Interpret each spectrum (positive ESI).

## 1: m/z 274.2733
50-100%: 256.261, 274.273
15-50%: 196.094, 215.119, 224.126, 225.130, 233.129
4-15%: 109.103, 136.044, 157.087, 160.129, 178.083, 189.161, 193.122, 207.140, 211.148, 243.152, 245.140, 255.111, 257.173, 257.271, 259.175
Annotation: Tentative composition C16H36NO2+. Elutes at 6.3 min.

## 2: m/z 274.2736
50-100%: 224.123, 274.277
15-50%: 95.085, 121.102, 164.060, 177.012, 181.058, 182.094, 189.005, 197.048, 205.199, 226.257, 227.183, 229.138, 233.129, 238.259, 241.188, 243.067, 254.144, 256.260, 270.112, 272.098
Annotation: Formula: undetermined. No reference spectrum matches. Elutes at 6.3 min.

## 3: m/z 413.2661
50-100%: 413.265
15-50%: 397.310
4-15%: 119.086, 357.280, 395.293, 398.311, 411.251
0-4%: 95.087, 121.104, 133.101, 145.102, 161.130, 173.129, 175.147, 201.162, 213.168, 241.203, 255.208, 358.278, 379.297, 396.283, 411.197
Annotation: Tentative composition C24H38NaO4+. A better scan would help confirm this. Elutes at 6.3 min.

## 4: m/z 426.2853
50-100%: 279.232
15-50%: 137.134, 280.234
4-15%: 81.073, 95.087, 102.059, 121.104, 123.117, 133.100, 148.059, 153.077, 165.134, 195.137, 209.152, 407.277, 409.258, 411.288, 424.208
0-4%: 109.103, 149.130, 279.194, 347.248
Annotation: Tentative composition C23H40NO6+. Estimated probability 0.55. Elutes at 6.2 min.
Assigned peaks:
- 123.117 C9H15+
- 133.100 C10H13+
- 153.077 C5H13O5+
- 195.137 C12H19O2+
- 279.232 C18H31O2+
- 409.258 C23H37O6+ loss of NH3

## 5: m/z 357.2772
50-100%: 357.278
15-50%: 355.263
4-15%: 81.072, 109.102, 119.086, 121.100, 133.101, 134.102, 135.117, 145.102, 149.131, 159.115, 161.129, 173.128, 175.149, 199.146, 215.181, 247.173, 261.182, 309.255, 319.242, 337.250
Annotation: Ion formula C24H37O2+; adduct and structure open. Elutes at 6.2 min.

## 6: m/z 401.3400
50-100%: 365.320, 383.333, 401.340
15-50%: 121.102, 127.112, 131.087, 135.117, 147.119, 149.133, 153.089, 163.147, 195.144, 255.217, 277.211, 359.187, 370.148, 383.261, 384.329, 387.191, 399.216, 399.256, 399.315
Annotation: Ion formula C27H45O2+; adduct and structure open. Much of the strong signal is not assigned to this ion. Elutes at 6.3 min.

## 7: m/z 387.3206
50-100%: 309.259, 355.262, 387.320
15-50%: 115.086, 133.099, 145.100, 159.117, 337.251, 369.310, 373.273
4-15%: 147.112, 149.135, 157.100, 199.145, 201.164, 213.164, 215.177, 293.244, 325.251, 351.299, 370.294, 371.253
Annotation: Tentative composition C21H43N2O4+. Much of the strong signal is not assigned to this ion. Elutes at 6.3 min.

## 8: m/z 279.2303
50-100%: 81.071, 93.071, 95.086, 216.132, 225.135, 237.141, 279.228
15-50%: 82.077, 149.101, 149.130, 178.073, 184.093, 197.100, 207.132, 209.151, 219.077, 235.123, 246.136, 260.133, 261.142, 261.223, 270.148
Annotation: Formula: undetermined. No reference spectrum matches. Elutes at 6.2 min.

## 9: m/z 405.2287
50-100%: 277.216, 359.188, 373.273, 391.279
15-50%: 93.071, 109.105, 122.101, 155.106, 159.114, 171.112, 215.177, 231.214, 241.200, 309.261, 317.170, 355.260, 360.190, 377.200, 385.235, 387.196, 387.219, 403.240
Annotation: Precursor loses H2O to 387.219, C2H4 to 377.200, C2H6O to 359.188. By mass alone: 93.071 C7H9+. Formula: undetermined. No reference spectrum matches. Elutes at 6.3 min.

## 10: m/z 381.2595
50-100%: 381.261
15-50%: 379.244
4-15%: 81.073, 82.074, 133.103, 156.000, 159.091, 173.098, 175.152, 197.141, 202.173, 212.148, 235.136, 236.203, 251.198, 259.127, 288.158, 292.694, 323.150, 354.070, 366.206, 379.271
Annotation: Tentative composition C20H38NaO5+. A better scan would help confirm this. Elutes at 6.2 min.

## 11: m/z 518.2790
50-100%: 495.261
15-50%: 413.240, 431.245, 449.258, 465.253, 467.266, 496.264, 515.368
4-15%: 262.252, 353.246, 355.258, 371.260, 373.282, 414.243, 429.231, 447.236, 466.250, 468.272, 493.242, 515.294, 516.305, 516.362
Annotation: Formula: undetermined. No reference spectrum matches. Elutes at 6.1 min.

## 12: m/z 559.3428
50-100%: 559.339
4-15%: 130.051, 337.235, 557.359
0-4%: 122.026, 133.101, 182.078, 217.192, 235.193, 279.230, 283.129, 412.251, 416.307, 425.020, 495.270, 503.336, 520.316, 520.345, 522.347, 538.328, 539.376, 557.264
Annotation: By mass alone: 133.101 C10H13+. Formula: undetermined. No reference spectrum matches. Elutes at 6.3 min.

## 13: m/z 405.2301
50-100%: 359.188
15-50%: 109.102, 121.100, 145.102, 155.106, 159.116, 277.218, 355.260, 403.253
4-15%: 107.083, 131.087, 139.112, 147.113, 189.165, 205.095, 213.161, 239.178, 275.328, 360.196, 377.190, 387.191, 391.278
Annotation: Tentative composition C20H37O6S+. This ion alone may not settle the call. Estimated probability 0.58. Elutes at 6.3 min.
Assigned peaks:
- 109.102 C8H13+
- 139.112 C9H15O+
- 155.106 C9H15O2+
- 159.116 C12H15+
- 189.165 C14H21+
- 277.218 C18H29O2+
- 359.188 C18H31O5S+ loss of C2H6O

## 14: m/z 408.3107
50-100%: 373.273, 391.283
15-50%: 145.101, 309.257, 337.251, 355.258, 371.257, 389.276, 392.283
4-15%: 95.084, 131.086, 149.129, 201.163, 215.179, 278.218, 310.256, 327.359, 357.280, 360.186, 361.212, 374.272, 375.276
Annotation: Likely 12-Ketolithocholic acid, CC(CCC(=O)O)C1CCC2C3CCC4CC(O)CCC4(C)C3CC(=O)C12C or a close isomer (C24H38O4, [M+NH4]+). Likely class: Steroids and steroid derivatives. Estimated probability 0.77. Elutes at 6.2 min.
Ranked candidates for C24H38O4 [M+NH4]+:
- 12-Ketolithocholic acid, CC(CCC(=O)O)C1CCC2C3CCC4CC(O)CCC4(C)C3CC(=O)C12C: 46%
- 3a,7k-chenodeoxy-cholic-acid, CC(CCC(=O)O)C1CCC2C3C(=O)CC4CC(O)CCC4(C)C3CCC12C: 7%
- 3beta-Hydroxy-11-oxo-5beta-cholan-24-oic Acid, CC(CCC(=O)O)C1CCC2C3CCC4CC(O)CCC4(C)C3C(=O)CC12C: 4%
- CC(CCC(=O)O)C1CCC2C3CCC4CCCCC4(C)C3C(=O)C(O)C12C: 3%
- not listed: 40%
Assigned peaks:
- 131.086 C10H11+
- 145.101 C11H13+
- 201.163 C15H21+
- 215.179 C16H23+
- 309.257 C23H33+ loss of CH9NO4
- 337.251 C24H33O+ loss of H9NO3
- 373.273 C24H37O3+ loss of H2O + NH3
- 391.283 C24H39O4+ loss of NH3

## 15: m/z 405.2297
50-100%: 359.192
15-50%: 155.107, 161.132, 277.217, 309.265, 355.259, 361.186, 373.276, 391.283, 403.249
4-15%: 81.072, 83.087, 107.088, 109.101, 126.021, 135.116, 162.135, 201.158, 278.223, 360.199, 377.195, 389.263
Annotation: Tentative composition C20H37O6S+. This ion alone may not settle the call. Elutes at 6.3 min.

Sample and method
Species: Mus musculus
Mass spectrometer: maXis
Method: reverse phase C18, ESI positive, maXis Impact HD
Antibiotics: none
Material: feces
Extract: ethanol-water (9:1)
Treatment: high-fat diet
Health: NASH driven HCC, TGFbrko
Time: 5 months
Strain: FVB
Project: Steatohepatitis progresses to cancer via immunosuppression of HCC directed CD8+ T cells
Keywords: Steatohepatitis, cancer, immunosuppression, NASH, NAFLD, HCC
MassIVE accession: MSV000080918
